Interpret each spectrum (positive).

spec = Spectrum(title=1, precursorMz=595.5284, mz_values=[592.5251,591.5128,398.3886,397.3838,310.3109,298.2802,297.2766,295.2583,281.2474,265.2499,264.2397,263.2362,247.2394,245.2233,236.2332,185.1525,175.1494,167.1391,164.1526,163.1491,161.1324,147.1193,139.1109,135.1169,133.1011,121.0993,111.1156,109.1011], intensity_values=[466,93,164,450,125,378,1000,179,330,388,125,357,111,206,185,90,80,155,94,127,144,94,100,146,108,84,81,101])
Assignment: C37H71O5+; most likely C37H70O5 as [M+H]+. No structure assigned. It comes off at 10.9 min.

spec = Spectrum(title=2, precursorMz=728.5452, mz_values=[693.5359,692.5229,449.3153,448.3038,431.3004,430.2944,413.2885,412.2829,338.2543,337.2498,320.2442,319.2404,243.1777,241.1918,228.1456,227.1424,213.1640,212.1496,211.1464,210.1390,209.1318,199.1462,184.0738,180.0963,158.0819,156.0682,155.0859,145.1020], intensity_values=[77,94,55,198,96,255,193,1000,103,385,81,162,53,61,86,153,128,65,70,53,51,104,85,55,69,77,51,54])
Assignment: C44H74NO7+; most likely C44H73NO7 as [M+H]+. No structure assigned. Class: Steroids and steroid derivatives. It comes off at 11.0 min.
Structure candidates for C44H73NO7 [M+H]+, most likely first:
  CCCCCC=CCC=CCCCCCCCC(=O)OC1CCC2(C)C(C1)CC(O)C1C2CC(O)C2(C)C(C(C)CCC(=O)NCC(=O)O)CCC12, p=0.59
  CCCCCCC(O)CC=CCCCCCCCC(=O)OC1CCC2(C)C(CCC3C2CC(=O)C2(C)C(C(C)CCC(=O)NCC(=O)O)CCC32)C1 (in silico), p=0.03
  other, p=0.38
Annotated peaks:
  155.0859 = C12H11+
  209.1318 = C16H17+
  213.1640 = C16H21+
  227.1424 = C16H19O+
  319.2404 = C24H31+
  320.2442 = C16H34NO5+
  337.2498 = C24H33O+
  412.2829 = C26H38NO3+
  430.2944 = C26H40NO4+
  448.3038 = C26H42NO5+
  692.5229 = C44H70NO5+

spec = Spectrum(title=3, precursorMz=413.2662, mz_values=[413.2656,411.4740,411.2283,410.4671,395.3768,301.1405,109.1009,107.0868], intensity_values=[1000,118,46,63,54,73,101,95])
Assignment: C24H38NaO4+; most likely C24H38O4 as [M+Na]+. No structure assigned. It comes off at 11.2 min.

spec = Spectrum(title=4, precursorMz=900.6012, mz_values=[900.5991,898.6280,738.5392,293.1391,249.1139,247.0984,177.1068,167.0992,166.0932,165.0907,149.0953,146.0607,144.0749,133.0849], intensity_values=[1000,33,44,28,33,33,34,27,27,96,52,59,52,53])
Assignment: A weak lead: Hex2Cer 34:1;O3, C46H87NO14, [M+Na]+. This ion alone may not settle the call. It comes off at 11.4 min.
Annotated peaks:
  133.0849 = C6H13O3+
  146.0607 = C9H8NO+
  149.0953 = C10H13O+
  165.0907 = C10H13O2+
  247.0984 = C17H13NO+•
  249.1139 = C17H15NO+•
  293.1391 = C16H21O5+
  900.5991 = C46H87NNaO14+ (precursor)

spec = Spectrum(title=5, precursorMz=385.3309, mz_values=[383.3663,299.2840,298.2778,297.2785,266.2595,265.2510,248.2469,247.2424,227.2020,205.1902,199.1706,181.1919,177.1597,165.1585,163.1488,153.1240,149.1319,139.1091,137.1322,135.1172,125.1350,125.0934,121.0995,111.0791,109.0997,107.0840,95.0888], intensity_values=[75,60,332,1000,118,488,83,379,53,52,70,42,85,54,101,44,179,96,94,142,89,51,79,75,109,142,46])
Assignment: Low-mass fragments fit 149.1319 C11H17+, 137.1322 C10H17+, 135.1172 C10H15+. Ranked ion formulas (unconfirmed): C23H45O4+ (40% of fragment height). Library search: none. It comes off at 11.5 min.

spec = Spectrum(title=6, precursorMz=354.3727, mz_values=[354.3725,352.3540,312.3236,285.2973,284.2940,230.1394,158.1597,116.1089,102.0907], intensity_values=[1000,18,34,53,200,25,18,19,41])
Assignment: C23H48NO+; most likely C23H47NO as [M+H]+. No structure assigned. Class: Fatty Acyls. It comes off at 11.7 min.
Structure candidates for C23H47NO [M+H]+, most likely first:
  amylamine-C18:0, CCCCCCCCCCCCCCCCCC(=O)NCCCCC, p=0.30
  N-(3-methylbutyl)octadecanamide, CCCCCCCCCCCCCCCCCC(=O)NCCC(C)C, p=0.14
  CCCCCNC(=O)CCCCCCCCCCCCCCC(C)C (in silico), p=0.05
  CCCCCCCCCCCCCCCCCC(=O)NCC(C)CC (in silico), p=0.04
  other, p=0.47
Annotated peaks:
  102.0907 = C5H12NO+
  284.2940 = C18H38NO+
  312.3236 = C20H42NO+
  354.3725 = C23H48NO+ (precursor)

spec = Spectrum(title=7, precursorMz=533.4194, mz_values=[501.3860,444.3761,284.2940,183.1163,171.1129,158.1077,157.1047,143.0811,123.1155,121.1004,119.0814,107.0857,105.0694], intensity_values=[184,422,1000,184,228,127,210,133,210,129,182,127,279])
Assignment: Ion formula probably C33H57O5+. Much of the strong signal is not assigned to this ion. It comes off at 11.8 min.

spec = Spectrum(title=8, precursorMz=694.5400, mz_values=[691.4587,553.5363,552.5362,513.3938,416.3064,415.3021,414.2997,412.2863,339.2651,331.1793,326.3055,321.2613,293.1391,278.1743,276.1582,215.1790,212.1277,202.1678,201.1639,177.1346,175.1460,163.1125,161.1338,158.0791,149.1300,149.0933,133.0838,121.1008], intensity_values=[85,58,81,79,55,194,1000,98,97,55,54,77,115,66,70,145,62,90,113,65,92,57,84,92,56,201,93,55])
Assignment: Ion formula probably C44H72NO5+. It comes off at 11.9 min.
Annotated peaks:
  121.1008 = C9H13+
  201.1639 = C15H21+
  212.1277 = C11H18NO3+
  215.1790 = C16H23+
  276.1582 = C16H22NO3+
  278.1743 = C16H24NO3+
  293.1391 = C16H21O5+
  321.2613 = C17H37O5+
  326.3055 = C20H40NO2+
  414.2997 = C26H40NO3+
  513.3938 = C33H53O4+
  553.5363 = C39H69O+

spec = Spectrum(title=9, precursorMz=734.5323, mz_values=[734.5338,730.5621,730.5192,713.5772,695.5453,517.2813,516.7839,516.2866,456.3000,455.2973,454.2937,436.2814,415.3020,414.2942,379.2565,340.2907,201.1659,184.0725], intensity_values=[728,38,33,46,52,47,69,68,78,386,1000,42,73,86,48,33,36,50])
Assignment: [M+Na]+ of C44H73NO6; a weak lead is CCCCCC=CCC=CCCCCCCCC(=O)OC1CCC2(C)C(CCC3C2CC(O)C2(C)C(C(C)CCC(=O)NCC(=O)O)CCC32)C1 or something close to it. Class: Steroids and steroid derivatives. It comes off at 11.9 min.
Structure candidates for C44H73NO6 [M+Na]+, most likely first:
  CCCCCC=CCC=CCCCCCCCC(=O)OC1CCC2(C)C(CCC3C2CC(O)C2(C)C(C(C)CCC(=O)NCC(=O)O)CCC32)C1, p=0.66
  CCCCCC=CCC=CCCCCCCCC(=O)OC1CC2C(CCC3CC(O)CCC32C)C2CCC(C(C)CCC(=O)NCC(=O)O)C12C (in silico), p=0.04
  other, p=0.30
Annotated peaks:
  184.0725 = C10H11NNaO+
  415.3020 = C21H44NaO6+
  734.5338 = C44H73NNaO6+ (precursor)

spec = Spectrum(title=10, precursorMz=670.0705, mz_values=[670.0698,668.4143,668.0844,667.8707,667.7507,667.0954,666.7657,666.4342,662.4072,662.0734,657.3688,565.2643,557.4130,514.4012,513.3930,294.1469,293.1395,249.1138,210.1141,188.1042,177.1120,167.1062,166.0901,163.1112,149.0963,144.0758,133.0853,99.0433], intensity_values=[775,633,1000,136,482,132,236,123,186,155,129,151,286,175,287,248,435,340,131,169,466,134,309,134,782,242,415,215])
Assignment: Low-mass fragments fit 149.0963 C10H13O+, 144.0758 C5H10N3O2+. No formula scored well. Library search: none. It comes off at 11.9 min.

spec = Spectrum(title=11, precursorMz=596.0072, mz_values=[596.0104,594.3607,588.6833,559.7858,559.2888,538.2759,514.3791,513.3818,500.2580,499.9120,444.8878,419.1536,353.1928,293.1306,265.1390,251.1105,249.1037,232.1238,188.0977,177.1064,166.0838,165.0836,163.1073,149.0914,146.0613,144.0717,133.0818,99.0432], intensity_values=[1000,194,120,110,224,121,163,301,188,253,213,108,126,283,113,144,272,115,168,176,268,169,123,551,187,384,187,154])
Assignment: Low-mass fragments fit 163.1073 C6H15N2O3+, 149.0914 C5H13N2O3+. No formula scored well. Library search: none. It comes off at 12.0 min.

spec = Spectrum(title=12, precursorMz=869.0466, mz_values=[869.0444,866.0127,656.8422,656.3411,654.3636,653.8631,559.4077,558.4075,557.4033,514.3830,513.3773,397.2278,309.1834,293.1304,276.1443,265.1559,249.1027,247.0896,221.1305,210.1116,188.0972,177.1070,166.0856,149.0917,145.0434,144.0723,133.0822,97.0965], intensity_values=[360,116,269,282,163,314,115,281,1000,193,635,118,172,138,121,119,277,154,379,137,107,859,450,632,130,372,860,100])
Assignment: Low-mass fragments fit 149.0917 C5H13N2O3+. No formula scored well. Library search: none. It comes off at 12.0 min.

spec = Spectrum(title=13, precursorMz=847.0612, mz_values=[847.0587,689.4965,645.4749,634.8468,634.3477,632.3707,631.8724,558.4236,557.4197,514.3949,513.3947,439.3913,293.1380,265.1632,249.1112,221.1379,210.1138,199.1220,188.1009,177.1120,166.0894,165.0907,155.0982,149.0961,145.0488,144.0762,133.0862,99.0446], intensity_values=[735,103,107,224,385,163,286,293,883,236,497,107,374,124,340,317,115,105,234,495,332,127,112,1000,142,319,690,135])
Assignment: Low-mass fragments fit 149.0961 C10H13O+, 144.0762 C5H10N3O2+, 133.0862 C6H13O3+, 99.0446 C5H7O2+. No formula scored well. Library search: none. It comes off at 12.0 min.

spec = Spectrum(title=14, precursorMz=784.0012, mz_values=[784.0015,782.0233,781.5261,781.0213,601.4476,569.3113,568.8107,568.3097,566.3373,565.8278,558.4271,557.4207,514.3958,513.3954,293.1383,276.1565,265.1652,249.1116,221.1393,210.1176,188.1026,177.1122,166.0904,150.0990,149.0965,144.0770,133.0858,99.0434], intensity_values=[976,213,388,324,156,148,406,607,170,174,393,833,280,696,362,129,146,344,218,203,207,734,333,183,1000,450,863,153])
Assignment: Low-mass fragments fit 149.0965 C10H13O+, 133.0858 C6H13O3+. No formula scored well. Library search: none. It comes off at 12.1 min.

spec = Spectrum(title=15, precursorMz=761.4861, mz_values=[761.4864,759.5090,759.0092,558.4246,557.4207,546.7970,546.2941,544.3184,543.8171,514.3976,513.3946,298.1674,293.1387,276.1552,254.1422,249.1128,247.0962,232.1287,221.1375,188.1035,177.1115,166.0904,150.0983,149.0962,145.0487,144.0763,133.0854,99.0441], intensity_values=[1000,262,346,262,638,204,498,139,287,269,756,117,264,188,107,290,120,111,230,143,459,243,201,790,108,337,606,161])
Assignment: Low-mass fragments fit 149.0962 C10H13O+, 144.0763 C5H10N3O2+, 99.0441 C5H7O2+. No formula scored well. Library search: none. It comes off at 12.1 min.

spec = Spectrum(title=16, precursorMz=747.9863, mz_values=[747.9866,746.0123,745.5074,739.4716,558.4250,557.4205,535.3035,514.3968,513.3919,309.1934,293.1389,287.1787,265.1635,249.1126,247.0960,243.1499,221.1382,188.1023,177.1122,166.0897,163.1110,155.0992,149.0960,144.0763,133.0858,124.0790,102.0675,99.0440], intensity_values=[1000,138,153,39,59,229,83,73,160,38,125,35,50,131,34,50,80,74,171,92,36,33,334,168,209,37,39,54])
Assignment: Low-mass fragments fit 149.0960 C10H13O+, 144.0763 C5H10N3O2+, 133.0858 C6H13O3+, 99.0440 C5H7O2+. No formula scored well. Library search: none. It comes off at 12.1 min.

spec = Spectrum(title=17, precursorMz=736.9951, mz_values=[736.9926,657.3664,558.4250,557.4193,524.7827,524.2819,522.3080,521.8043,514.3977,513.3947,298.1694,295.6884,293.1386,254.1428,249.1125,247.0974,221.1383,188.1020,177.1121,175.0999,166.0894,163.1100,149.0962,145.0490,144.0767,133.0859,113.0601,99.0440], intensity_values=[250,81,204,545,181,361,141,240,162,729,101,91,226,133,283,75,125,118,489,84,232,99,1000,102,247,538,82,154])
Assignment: Low-mass fragments fit 149.0962 C10H13O+, 133.0859 C6H13O3+, 113.0601 C6H9O2+, 99.0440 C5H7O2+. No formula scored well. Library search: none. It comes off at 12.2 min.

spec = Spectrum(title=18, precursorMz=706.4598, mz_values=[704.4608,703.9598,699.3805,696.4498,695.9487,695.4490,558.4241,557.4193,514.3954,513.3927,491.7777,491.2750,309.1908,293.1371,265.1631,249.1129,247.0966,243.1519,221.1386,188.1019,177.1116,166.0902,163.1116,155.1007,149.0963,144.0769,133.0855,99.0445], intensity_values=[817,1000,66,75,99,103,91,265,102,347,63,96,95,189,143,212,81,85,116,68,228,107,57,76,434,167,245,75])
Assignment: Low-mass fragments fit 163.1116 C11H15O+, 149.0963 C10H13O+, 99.0445 C5H7O2+. No formula scored well. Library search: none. It comes off at 12.2 min.

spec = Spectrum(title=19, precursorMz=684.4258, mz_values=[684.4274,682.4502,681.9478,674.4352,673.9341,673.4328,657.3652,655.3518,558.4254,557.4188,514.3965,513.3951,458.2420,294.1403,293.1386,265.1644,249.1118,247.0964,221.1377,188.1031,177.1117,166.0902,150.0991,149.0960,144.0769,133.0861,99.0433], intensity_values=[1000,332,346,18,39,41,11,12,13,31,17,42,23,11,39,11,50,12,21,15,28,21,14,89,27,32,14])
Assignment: Low-mass fragments fit 149.0960 C10H13O+, 133.0861 C6H13O3+. No formula scored well. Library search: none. It comes off at 12.2 min.

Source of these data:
Organism: Homo sapiens
Acquired on: maXis
Study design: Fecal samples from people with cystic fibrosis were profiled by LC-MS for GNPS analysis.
Material: feces
Clinical group: cystic fibrosis
Data set: CF Fecal study
Repository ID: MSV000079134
